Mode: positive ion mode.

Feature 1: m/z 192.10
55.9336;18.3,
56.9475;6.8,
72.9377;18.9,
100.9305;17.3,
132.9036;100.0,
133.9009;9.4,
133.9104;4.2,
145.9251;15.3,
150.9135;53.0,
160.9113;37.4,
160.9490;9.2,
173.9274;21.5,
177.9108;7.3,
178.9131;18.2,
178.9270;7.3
Likely inorganic or metal-containing ion. Eluted at 0.7 min.

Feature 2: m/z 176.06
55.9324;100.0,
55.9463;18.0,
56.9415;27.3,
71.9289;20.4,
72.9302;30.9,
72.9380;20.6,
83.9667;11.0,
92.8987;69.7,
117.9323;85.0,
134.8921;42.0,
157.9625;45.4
Likely inorganic or metal-containing ion. Eluted at 0.7 min.

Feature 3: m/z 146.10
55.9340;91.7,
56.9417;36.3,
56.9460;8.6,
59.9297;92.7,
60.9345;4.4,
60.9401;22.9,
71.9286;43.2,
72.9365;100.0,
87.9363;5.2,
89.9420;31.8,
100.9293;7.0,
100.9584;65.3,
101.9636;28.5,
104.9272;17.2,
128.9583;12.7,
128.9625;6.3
Likely inorganic or metal-containing ion. Eluted at 0.7 min.

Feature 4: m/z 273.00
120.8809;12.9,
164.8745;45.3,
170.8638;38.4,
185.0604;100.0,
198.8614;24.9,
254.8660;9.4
Likely inorganic or metal-containing ion. A better scan would help confirm this. Eluted at 0.6 min.

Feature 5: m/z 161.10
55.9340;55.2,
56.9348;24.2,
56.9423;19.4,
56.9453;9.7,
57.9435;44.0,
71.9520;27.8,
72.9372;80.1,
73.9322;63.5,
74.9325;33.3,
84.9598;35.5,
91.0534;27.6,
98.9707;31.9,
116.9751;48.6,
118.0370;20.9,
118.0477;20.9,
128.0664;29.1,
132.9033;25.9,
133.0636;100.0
Likely inorganic or metal-containing ion. A better scan would help confirm this. The spectrum may be mixed. Eluted at 0.7 min.

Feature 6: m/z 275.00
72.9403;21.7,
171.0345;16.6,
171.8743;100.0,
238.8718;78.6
Likely inorganic or metal-containing ion. A better scan would help confirm this. Eluted at 0.6 min.

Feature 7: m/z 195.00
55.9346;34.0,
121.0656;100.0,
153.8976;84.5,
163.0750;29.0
Likely inorganic or metal-containing ion. A better scan would help confirm this. Eluted at 0.6 min.

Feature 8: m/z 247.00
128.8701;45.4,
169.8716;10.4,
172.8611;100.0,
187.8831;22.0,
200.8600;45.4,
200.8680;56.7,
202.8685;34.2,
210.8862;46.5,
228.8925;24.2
Likely inorganic or metal-containing ion. A better scan would help confirm this. Eluted at 0.6 min.

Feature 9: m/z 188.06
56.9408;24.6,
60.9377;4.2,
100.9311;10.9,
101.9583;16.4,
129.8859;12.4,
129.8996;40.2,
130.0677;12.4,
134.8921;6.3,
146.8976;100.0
Likely inorganic or metal-containing ion. A better scan would help confirm this. Eluted at 0.7 min.

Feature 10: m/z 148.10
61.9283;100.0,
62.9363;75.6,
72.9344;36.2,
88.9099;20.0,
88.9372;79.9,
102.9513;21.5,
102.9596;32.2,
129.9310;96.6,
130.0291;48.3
Likely inorganic or metal-containing ion. A better scan would help confirm this. Eluted at 0.7 min.

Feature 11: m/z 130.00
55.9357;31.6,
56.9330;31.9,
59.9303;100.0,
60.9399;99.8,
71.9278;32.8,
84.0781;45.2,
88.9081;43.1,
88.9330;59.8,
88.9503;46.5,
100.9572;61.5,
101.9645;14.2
Likely inorganic or metal-containing ion. Eluted at 0.6 min.

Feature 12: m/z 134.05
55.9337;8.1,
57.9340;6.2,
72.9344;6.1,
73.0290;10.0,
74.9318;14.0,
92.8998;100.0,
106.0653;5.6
Likely inorganic or metal-containing ion. Eluted at 0.7 min.

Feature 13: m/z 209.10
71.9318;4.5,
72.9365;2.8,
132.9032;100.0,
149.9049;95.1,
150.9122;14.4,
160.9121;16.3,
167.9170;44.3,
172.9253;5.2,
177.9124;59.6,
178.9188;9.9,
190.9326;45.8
Likely inorganic or metal-containing ion. Eluted at 0.6 min.

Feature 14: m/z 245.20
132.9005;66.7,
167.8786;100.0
Likely inorganic or metal-containing ion. A better scan would help confirm this. Eluted at 0.6 min.

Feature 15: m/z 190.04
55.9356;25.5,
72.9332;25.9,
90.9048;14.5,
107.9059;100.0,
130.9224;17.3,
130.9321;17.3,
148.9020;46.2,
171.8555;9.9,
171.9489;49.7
Likely inorganic or metal-containing ion. Eluted at 0.7 min.

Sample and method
MS platform: ABI Sciex 5600 TripleTOF
Preparation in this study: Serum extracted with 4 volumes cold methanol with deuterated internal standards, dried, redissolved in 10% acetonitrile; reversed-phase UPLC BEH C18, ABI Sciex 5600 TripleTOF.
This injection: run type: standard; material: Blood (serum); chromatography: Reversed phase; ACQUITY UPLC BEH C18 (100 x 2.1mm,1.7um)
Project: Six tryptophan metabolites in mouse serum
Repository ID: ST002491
